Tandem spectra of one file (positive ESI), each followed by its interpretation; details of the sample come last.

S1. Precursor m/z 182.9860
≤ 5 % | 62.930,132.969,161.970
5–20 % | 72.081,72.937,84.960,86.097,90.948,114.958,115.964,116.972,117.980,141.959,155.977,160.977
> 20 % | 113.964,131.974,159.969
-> Likely inorganic or metal-containing ion. It comes off at 269 s.

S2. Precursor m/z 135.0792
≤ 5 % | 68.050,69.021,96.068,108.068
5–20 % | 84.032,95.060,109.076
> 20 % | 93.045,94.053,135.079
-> Small ions: 95.060 C5H7N2+, 93.045 C5H5N2+. It comes off at 267 s.

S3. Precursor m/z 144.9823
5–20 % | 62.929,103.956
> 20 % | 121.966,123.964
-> Likely inorganic or metal-containing ion. It comes off at 269 s.

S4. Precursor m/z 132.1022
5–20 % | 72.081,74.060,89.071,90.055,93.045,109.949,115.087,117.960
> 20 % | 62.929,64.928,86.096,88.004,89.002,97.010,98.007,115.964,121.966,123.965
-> Composition C6H14NO2+; not identified further. Some main peaks are unassigned, so the spectrum may be mixed. It comes off at 272 s.

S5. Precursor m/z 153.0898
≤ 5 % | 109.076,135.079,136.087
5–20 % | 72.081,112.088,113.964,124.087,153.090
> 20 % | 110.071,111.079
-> Mass differences fit C2H2O to 111.079. Small ions: 72.081 C4H10N+. It comes off at 275 s.

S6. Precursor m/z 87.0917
≤ 5 % | 59.061 [C2H7N2+ (C2H4 lost)]
5–20 % | 58.066 [C3H8N+ (CH3N lost)],71.049
> 20 % | 70.065 [C4H8N+ (NH3 lost)],87.092 [C4H11N2+ (precursor)]
-> [M+H]+ of C4H10N2; best candidate, uncertain: Piperazine, C1CNCCN1. It comes off at 268 s.
Possible structures for C4H10N2 [M+H]+ (probability): Piperazine, C1CNCCN1: 70% | pyrrolidin-3-amine, NC1CCNC1: 4% | none of these: 26%

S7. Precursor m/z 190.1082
5–20 % | 67.029 [C3H3N2+ (C6H9N3 lost)],107.060 [C6H7N2+ (C3H5N3 lost)],108.056 [C5H6N3+ (C4H6N2 lost)],110.072 [C5H8N3+ (C4H4N2 lost)],122.071 [C6H8N3+ (C3H4N2 lost)],149.955,150.092,151.100,167.963,173.082 [C9H9N4+ (NH3 lost)]
> 20 % | 80.050 [C5H6N+ (C4H6N4 lost)],105.963,109.076 [C6H9N2+ (C3H3N3 lost)],121.966,123.965,148.087 [C8H10N3+ (CH2N2 lost)],149.082 [C7H9N4+ (C2H3N lost)],190.112
-> Best ion formula, uncertain: C9H12N5+. It comes off at 276 s.

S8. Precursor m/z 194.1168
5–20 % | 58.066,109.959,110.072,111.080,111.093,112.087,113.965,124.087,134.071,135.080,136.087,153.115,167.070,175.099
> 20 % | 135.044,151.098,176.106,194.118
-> Composition C11H16NO2+; not identified further. A better scan would help confirm this. It comes off at 269 s.

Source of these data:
Source: Mus musculus
Acquired on: Q-Exactive
Preparation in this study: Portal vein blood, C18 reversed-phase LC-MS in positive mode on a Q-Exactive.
Material: portal vein blood
Treatment: intermittent hypoxia (IHH)
Genotype: LDLR knockout
Time: 6 weeks
Method: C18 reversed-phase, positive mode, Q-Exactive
Medium: high-fat diet
Latitude and longitude as deposited: 32.84 N, 117.26 W
Data set: Mouse Blood Metabolites
Tags: Mouse, Blood
Repository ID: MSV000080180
